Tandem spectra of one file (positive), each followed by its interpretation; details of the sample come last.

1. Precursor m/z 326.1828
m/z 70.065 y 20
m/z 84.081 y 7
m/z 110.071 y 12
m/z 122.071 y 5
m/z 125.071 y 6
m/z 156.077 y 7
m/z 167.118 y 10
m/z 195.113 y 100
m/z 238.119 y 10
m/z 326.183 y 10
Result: Likely formula C14H23N5O4 ([M+H]+, ion C14H24N5O4+). Class: Carboxylic acids and derivatives. It comes off at 111 s.
Peak assignments: 70.065 C4H8N+; 84.081 C5H10N+; 110.071 C5H8N3+; 122.071 C6H8N3+; 125.071 C6H9N2O+; 156.077 C6H10N3O2+; 167.118 C9H15N2O+; 195.113 C10H15N2O2+; 238.119 C11H16N3O3+ (loss of C3H8N2O); 326.183 C14H24N5O4+ precursor

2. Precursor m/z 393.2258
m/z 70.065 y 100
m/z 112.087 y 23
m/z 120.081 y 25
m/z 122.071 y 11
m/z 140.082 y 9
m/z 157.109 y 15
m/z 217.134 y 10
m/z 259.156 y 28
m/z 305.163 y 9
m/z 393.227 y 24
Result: Likely CC(NC(=O)C(Cc1ccccc1)NC(=O)C(N)CCCN=C(N)N)C(=O)O or a close isomer (C18H28N6O4, [M+H]+). It comes off at 108 s.
Peak assignments: 70.065 C4H8N+; 112.087 C5H10N3+; 120.081 C8H10N+; 122.071 C6H8N3+; 140.082 C6H10N3O+; 157.109 C6H13N4O+; 217.134 C13H17N2O+; 259.156 C14H19N4O+; 393.227 C18H29N6O4+ precursor
Ranked candidates for C18H28N6O4 [M+H]+: CC(NC(=O)C(Cc1ccccc1)NC(=O)C(N)CCCN=C(N)N)C(=O)O (0.71); not listed (0.29)

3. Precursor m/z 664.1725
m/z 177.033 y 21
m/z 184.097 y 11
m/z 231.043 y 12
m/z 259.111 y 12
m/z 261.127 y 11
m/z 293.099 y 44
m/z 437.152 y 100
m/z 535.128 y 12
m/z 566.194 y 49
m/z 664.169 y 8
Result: Mass differences fit H3PO4 to 566.194, C5H7NO3 to 535.128. No formula scored well. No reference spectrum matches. It comes off at 112 s.

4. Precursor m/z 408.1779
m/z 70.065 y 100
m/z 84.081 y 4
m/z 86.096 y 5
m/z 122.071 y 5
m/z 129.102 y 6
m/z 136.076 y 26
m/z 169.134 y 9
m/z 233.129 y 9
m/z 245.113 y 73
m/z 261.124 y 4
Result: Likely Tyr-Pro-Glu, NC(Cc1ccc(O)cc1)C(=O)N1CCCC1C(=O)NC(CCC(=O)O)C(=O)O or a close isomer (C19H25N3O7, [M+H]+). Class: Polypeptides. It comes off at 118 s.
Peak assignments: 70.065 C4H8N+; 84.081 C5H10N+; 86.096 C5H12N+; 122.071 C6H8N3+; 129.102 C6H13N2O+; 136.076 C8H10NO+; 169.134 C9H17N2O+; 233.129 C13H17N2O2+; 245.113 C10H17N2O5+; 261.124 C14H17N2O3+
Ranked candidates for C19H25N3O7 [M+H]+: Tyr-Pro-Glu, NC(Cc1ccc(O)cc1)C(=O)N1CCCC1C(=O)NC(CCC(=O)O)C(=O)O (0.77); not listed (0.23)

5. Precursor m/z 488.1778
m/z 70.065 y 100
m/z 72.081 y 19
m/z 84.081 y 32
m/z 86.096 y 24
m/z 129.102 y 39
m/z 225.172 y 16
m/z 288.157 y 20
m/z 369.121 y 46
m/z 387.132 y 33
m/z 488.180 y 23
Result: Low-mass fragments fit 129.102 C6H13N2O+, 86.096 C5H12N+, 84.081 C5H10N+, 72.081 C4H10N+, 70.065 C4H8N+. Commonly read as 86.096 (leucine or isoleucine immonium), 84.081 (lysine or pipecolate immonium), 70.065 (proline immonium), though other structures fit. No formula scored well. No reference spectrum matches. It comes off at 114 s.

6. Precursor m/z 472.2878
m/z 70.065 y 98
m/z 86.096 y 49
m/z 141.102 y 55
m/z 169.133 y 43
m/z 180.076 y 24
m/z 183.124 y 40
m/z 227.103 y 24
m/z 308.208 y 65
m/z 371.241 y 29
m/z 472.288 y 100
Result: Ion formula probably C20H38N7O6+. A better scan would help confirm this. It comes off at 120 s.
Peak assignments: 70.065 C4H8N+; 86.096 C5H12N+; 141.102 C7H13N2O+; 169.133 C9H17N2O+; 180.076 C8H10N3O2+; 183.124 C8H15N4O+; 227.103 C10H15N2O4+; 371.241 C16H31N6O4+; 472.288 C20H38N7O6+ precursor

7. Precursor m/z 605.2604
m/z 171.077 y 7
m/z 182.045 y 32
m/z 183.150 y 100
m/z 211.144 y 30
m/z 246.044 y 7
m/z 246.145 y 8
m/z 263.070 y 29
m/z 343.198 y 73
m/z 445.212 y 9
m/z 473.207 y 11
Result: Low-mass fragments fit 171.077 C7H11N2O3+. No formula scored well. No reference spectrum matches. It comes off at 117 s.

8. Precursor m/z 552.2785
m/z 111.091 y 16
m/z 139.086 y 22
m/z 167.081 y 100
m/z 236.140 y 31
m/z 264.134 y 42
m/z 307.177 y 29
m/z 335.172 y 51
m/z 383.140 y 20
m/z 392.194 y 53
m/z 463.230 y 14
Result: Ion formula probably C24H38N7O8+. Another ion of the same compound would help confirm this. It comes off at 107 s.
Peak assignments: 111.091 C6H11N2+; 139.086 C7H11N2O+; 167.081 C8H11N2O2+; 236.140 C12H18N3O2+; 264.134 C13H18N3O3+; 335.172 C16H23N4O4+; 392.194 C18H26N5O5+; 463.230 C21H31N6O6+ (loss of C3H7NO2)

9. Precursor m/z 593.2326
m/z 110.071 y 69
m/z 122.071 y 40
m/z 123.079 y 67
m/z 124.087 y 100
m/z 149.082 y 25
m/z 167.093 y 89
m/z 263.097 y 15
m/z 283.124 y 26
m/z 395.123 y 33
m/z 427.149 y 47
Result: Low-mass fragments fit 167.093 C7H11N4O+, 149.082 C7H9N4+, 124.087 C6H10N3+, 122.071 C6H8N3+, 110.071 C5H8N3+. Commonly read as 110.071 (histidine immonium), though other structures fit. No formula scored well. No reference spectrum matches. It comes off at 114 s.

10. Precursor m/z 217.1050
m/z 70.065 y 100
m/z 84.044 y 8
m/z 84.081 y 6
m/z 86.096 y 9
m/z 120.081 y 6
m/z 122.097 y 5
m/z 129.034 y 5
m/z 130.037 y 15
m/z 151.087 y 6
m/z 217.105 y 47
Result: Low-mass fragments fit 151.087 C8H11N2O+, 120.081 C8H10N+, 86.096 C5H12N+, 84.081 C5H10N+, 84.044 C4H6NO+, 70.065 C4H8N+. Commonly read as 70.065 (proline immonium), though other structures fit. No formula scored well. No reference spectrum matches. It comes off at 115 s.

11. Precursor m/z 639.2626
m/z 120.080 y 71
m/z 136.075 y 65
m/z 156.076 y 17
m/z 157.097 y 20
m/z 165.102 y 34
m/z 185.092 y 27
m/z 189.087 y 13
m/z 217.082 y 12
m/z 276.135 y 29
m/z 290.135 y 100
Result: Low-mass fragments fit 156.076 C6H10N3O2+, 120.080 C8H10N+. Commonly read as 120.080 (phenylalanine immonium), though other structures fit. No formula scored well. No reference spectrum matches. It comes off at 116 s.

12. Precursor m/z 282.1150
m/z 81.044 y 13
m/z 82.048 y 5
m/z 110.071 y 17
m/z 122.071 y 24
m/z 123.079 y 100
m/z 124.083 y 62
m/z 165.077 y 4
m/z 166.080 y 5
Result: Low-mass fragments fit 81.044 C4H5N2+. No formula scored well. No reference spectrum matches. It comes off at 108 s.

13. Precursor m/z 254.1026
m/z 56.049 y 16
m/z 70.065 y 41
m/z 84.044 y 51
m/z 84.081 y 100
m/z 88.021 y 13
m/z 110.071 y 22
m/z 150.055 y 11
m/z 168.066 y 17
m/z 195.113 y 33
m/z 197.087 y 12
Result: Ion formula probably C12H16NO5+. It comes off at 109 s.
Peak assignments: 56.049 C3H6N+; 70.065 C4H8N+; 84.044 C4H6NO+; 84.081 C5H10N+; 150.055 C8H8NO2+; 168.066 C8H10NO3+ (loss of C4H6O2)

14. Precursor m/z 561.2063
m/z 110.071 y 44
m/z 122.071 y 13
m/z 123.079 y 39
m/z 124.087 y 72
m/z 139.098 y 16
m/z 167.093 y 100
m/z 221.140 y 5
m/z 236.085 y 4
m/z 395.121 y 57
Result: Ion formula probably C24H33N8O4S2+. Another ion of the same compound would help confirm this. It comes off at 120 s.
Peak assignments: 110.071 C5H8N3+; 122.071 C6H8N3+; 123.079 C6H9N3+•; 124.087 C6H10N3+; 139.098 C6H11N4+; 167.093 C7H11N4O+; 236.085 C11H14N3OS+

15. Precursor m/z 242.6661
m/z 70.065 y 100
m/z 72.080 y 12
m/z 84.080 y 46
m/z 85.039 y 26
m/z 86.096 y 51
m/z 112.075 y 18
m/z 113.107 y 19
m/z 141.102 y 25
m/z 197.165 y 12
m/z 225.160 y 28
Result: No formula scored well. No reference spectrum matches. It comes off at 119 s.

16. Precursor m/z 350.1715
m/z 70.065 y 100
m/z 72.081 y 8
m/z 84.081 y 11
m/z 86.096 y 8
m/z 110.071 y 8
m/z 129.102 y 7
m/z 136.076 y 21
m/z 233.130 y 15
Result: [M+H]+ of C17H23N3O5; a weak lead is Pro-Tyr-Ala, CC(NC(=O)C(Cc1ccc(O)cc1)NC(=O)C1CCCN1)C(=O)O or something close to it. It comes off at 110 s.
Peak assignments: 70.065 C4H8N+; 72.081 C4H10N+; 84.081 C5H10N+; 86.096 C5H12N+; 110.071 C5H8N3+; 129.102 C6H13N2O+; 136.076 C8H10NO+; 233.130 C13H17N2O2+
Ranked candidates for C17H23N3O5 [M+H]+: Pro-Tyr-Ala, CC(NC(=O)C(Cc1ccc(O)cc1)NC(=O)C1CCCN1)C(=O)O (0.67); not listed (0.33)

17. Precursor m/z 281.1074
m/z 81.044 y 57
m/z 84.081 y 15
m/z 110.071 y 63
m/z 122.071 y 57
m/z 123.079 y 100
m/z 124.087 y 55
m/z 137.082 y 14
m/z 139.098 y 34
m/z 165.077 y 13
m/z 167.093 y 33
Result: Likely formula C12H16N4O2S ([M+H]+, ion C12H17N4O2S+). Class: Diazines. It comes off at 120 s.
Peak assignments: 81.044 C4H5N2+; 84.081 C5H10N+; 110.071 C5H8N3+; 122.071 C6H8N3+; 123.079 C6H9N3+•; 124.087 C6H10N3+; 137.082 C6H9N4+; 139.098 C6H11N4+; 165.077 C7H9N4O+; 167.093 C7H11N4O+
Ranked candidates for C12H16N4O2S [M+H]+: Cc1ncc(Cn2c(C)c(CCO)sc2=O)c(N)n1 (0.20); not listed (0.80)

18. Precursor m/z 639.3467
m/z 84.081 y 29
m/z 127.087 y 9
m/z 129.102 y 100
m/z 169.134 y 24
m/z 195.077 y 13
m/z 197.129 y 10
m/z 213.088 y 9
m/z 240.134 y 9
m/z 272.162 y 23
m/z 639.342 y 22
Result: Low-mass fragments fit 169.134 C9H17N2O+, 129.102 C6H13N2O+, 127.087 C6H11N2O+, 84.081 C5H10N+. Commonly read as 84.081 (lysine or pipecolate immonium), though other structures fit. No formula scored well. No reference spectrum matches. It comes off at 112 s.

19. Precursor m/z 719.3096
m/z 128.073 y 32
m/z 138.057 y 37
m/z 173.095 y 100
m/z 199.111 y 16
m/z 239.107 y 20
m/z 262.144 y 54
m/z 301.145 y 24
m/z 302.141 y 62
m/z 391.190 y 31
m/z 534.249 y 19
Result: Likely formula C29H46N6O15 ([M+H]+, ion C29H47N6O15+). Class: Carboxylic acids and derivatives. It comes off at 120 s.
Peak assignments: 173.095 C10H11N3+•; 199.111 C14H15O+; 239.107 C16H15O2+; 262.144 C15H20NO3+; 301.145 C19H17N4+; 302.141 C18H16N5+
Ranked candidates: CC(=O)NC1C(O)OC(CO)C(O)C1OC(C)C(=O)NC(C)C(=O)NC(CCC(=O)NC(CCCC(N)C(=O)O)C(=O)NC(C)C(=O)O)C(=O)O as [M+H-H2O]+ (0.06); CC(=O)NC1C2OCC(O2)C(O)C1OC(C)C(=O)NC(C)C(=O)NC(CCC(=O)NC(CCCC(N)C(=O)O)C(=O)NC(C)C(=O)O)C(=O)O as [M+H]+ (in silico) (0.06); CC(=O)NC1C2OCC(O2)C(O)C1OC(C)C(=O)NC(C)C(=O)NC(CCC(=O)O)C(=O)NC(CCCC(N)C(=O)O)C(=O)NC(C)C(=O)O as [M+H]+ (0.03); not listed (0.85)

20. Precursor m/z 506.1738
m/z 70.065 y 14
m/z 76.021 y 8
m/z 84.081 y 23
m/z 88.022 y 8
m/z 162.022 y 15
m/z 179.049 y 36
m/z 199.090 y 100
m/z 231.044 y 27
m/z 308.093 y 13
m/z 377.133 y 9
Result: Low-mass fragments fit 84.081 C5H10N+, 70.065 C4H8N+. Commonly read as 84.081 (lysine or pipecolate immonium), though other structures fit. No formula scored well. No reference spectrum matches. It comes off at 109 s.

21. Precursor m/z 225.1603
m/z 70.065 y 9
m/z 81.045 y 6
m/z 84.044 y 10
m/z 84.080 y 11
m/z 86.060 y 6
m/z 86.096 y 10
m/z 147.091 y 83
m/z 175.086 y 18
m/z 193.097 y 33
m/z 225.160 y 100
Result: Ion formula probably C12H21N2O2+. It comes off at 111 s.
Peak assignments: 70.065 C4H8N+; 81.045 C4H5N2+; 84.044 C4H6NO+; 84.080 C5H10N+; 86.060 C4H8NO+; 86.096 C5H12N+; 147.091 C9H11N2+ (loss of C3H10O2); 225.160 C12H21N2O2+ precursor

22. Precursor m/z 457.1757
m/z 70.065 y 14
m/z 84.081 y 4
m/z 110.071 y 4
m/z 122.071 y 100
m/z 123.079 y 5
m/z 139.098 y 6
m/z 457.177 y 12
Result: Low-mass fragments fit 139.098 C6H11N4+, 122.071 C6H8N3+, 70.065 C4H8N+. Tentative formulas, best first: C19H29N4O7S+ (100% of fragment height). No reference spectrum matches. It comes off at 114 s.

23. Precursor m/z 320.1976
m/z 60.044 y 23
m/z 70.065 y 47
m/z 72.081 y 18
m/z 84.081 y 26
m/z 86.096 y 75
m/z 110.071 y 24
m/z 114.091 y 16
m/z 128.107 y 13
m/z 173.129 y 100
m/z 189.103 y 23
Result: Ion formula probably C17H26N3O3+. A better scan would help confirm this. It comes off at 113 s.
Peak assignments: 60.044 C2H6NO+; 70.065 C4H8N+; 72.081 C4H10N+; 84.081 C5H10N+; 86.096 C5H12N+; 110.071 C5H8N3+; 114.091 C6H12NO+; 128.107 C7H14NO+; 173.129 C8H17N2O2+; 189.103 C11H13N2O+

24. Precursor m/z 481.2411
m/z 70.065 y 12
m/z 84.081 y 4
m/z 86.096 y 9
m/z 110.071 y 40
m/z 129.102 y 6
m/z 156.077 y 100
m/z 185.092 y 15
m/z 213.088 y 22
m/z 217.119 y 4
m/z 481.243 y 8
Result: Ion formula probably C21H33N6O7+. Class: Polypeptides. It comes off at 108 s.
Peak assignments: 70.065 C4H8N+; 84.081 C5H10N+; 86.096 C5H12N+; 110.071 C5H8N3+; 129.102 C6H13N2O+; 156.077 C6H10N3O2+; 185.092 C8H13N2O3+; 217.119 C9H17N2O4+; 481.243 C21H33N6O7+ precursor

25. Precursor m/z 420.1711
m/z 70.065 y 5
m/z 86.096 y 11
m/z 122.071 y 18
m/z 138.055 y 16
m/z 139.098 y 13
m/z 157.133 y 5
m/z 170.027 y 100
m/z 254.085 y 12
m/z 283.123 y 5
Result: Ion formula probably C19H26N5O4S+. It comes off at 109 s.
Peak assignments: 70.065 C4H8N+; 86.096 C5H12N+; 122.071 C6H8N3+; 138.055 C7H8NO2+; 139.098 C6H11N4+; 157.133 C8H17N2O+; 170.027 C7H8NO2S+; 254.085 C12H16NO3S+; 283.123 C12H19N4O2S+
Ranked candidates for C19H25N5O4S [M+H]+: CC(=C(CCO)SCCNC(=O)c1ccco1)N(C=O)Cc1cnc(C)nc1N (in silico) (0.13); not listed (0.87)

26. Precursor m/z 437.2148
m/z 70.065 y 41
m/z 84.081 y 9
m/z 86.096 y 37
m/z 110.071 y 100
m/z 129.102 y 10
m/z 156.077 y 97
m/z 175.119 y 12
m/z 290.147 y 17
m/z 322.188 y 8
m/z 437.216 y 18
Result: Ion formula probably C19H29N6O6+. It comes off at 121 s.
Peak assignments: 70.065 C4H8N+; 84.081 C5H10N+; 86.096 C5H12N+; 110.071 C5H8N3+; 129.102 C6H13N2O+; 156.077 C6H10N3O2+; 175.119 C6H15N4O2+; 290.147 C10H20N5O5+; 322.188 C15H24N5O3+; 437.216 C19H29N6O6+ precursor

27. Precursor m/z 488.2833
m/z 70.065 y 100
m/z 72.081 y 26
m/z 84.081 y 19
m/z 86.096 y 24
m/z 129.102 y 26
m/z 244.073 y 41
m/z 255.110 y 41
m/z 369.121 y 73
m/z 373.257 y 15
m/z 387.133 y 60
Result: Likely formula C20H37N7O7 ([M+H]+, ion C20H38N7O7+). A better scan would help confirm this. It comes off at 113 s.
Peak assignments: 70.065 C4H8N+; 72.081 C4H10N+; 84.081 C5H10N+; 86.096 C5H12N+; 129.102 C6H13N2O+; 244.073 C12H10N3O3+; 255.110 C10H15N4O4+; 373.257 C16H33N6O4+

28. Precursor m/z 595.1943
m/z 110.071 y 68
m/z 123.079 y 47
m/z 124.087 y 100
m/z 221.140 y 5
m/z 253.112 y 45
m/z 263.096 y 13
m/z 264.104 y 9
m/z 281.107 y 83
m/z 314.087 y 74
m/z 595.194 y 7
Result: Low-mass fragments fit 124.087 C6H10N3+, 110.071 C5H8N3+. Commonly read as 110.071 (histidine immonium), though other structures fit. No formula scored well. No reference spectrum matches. It comes off at 119 s.

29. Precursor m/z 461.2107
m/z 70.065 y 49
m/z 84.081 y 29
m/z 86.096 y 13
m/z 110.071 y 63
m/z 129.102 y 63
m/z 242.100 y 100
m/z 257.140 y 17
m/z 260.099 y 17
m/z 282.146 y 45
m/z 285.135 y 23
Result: Ion formula probably C18H34N2NaO10+. Another ion of the same compound would help confirm this. It comes off at 117 s.
Peak assignments: 70.065 C4H8N+; 84.081 C5H10N+; 86.096 C5H12N+; 129.102 C6H13N2O+; 242.100 C9H17NNaO5+; 257.140 C13H21O5+; 260.099 C7H18NO9+

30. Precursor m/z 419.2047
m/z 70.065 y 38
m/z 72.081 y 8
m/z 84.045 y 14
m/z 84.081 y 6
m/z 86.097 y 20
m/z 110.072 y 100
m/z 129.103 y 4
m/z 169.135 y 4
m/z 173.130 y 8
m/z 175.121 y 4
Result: Ion formula probably C19H27N6O5+. Another ion of the same compound would help confirm this. It comes off at 122 s.
Peak assignments: 70.065 C4H8N+; 72.081 C4H10N+; 84.045 C4H6NO+; 84.081 C5H10N+; 86.097 C5H12N+; 110.072 C5H8N3+; 129.103 C6H13N2O+

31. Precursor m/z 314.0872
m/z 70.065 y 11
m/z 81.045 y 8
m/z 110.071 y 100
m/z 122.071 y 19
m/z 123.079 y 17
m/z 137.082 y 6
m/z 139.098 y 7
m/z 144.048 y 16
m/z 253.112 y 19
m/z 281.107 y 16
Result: Low-mass fragments fit 139.098 C6H11N4+, 137.082 C6H9N4+, 122.071 C6H8N3+, 110.071 C5H8N3+, 81.045 C4H5N2+, 70.065 C4H8N+. Commonly read as 110.071 (histidine immonium), though other structures fit. No formula scored well. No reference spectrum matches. It comes off at 119 s.

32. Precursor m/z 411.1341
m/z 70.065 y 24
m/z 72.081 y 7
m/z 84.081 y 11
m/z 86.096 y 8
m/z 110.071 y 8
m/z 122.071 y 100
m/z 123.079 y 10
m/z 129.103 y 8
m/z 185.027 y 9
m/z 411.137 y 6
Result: Low-mass fragments fit 129.103 C6H13N2O+, 122.071 C6H8N3+, 110.071 C5H8N3+, 86.096 C5H12N+, 84.081 C5H10N+, 72.081 C4H10N+, 70.065 C4H8N+. Commonly read as 70.065 (proline immonium), though other structures fit. Tentative formulas, best first: C17H23N4O6S+ (100% of fragment height). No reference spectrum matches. It comes off at 116 s.

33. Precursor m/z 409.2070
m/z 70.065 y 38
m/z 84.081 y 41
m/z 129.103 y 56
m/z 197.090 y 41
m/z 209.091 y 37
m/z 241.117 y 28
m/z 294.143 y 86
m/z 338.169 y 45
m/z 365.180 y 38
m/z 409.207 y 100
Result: Likely formula C17H30N4O6 ([M+Na]+, ion C17H30N4NaO6+). It comes off at 111 s.
Peak assignments: 70.065 C4H8N+; 84.081 C5H10N+; 129.103 C6H13N2O+; 197.090 C7H14N2NaO3+; 209.091 C8H14N2NaO3+; 241.117 C9H18N2NaO4+; 294.143 C12H21N3NaO4+; 338.169 C14H25N3NaO5+ (loss of C3H5NO); 365.180 C15H26N4NaO5+ (loss of C2H4O); 409.207 C17H30N4NaO6+ precursor
Ranked candidates for C17H30N4O6 [M+Na]+: CC(NC(=O)C1CCCN1C(=O)C(NC(=O)C(N)C(C)O)C(C)C)C(=O)O (in silico) (0.12); CC(C)C(NC(=O)C(N)C(C)O)C(=O)N1CCCC1C(=O)N(C)CC(=O)O (0.06); not listed (0.82)

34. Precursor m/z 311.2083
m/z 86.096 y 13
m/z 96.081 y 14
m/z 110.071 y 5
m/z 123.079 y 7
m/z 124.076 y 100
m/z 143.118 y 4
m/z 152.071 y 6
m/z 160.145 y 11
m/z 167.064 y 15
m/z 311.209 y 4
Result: Ion formula probably C15H27N4O3+. It comes off at 109 s.
Peak assignments: 86.096 C5H12N+; 96.081 C6H10N+; 110.071 C5H8N3+; 124.076 C7H10NO+; 143.118 C7H15N2O+; 152.071 C8H10NO2+; 160.145 C7H18N3O+; 311.209 C15H27N4O3+ precursor

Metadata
Organism: Escherichia coli
Acquired on: Orbitrap ID-X
Preparation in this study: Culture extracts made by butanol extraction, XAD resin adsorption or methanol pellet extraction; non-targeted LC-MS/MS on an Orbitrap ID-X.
Method: Orbitrap ID-X LC-MS/MS
Extract: XAD resin
Data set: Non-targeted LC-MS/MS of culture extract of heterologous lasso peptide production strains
